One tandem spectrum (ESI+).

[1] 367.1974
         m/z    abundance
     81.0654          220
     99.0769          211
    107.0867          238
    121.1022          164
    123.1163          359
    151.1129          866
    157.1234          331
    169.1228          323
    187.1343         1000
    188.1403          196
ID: Tentative composition C16H31O9+. This ion alone may not settle the call. Confidence 0.75. tR 104 s.
Assigned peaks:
m/z 187.1343 C10H19O3+ loss of C6H12O6
m/z 169.1228 C10H17O2+ loss of C6H14O7
m/z 157.1234 C9H17O2+
m/z 151.1129 C10H15O+
m/z 123.1163 C9H15+
m/z 121.1022 C9H13+
m/z 107.0867 C8H11+

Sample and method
MS platform: Maxis II HD Bruker q-TOF
Study design: A spectral library of natural product standards from the NIH NGC collection, analysed by untargeted LC-MS/MS in positive ionization mode. Each run is a pooled well of pure compounds from a 96-well plate, so there are no experimental groups to compare.
Preparation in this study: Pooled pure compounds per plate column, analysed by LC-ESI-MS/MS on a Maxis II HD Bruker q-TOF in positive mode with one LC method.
Run type: standard
Material: 2-[(2-amino-3-methylbutanoyl)amino]-3-phenylpropanoic acid
Title: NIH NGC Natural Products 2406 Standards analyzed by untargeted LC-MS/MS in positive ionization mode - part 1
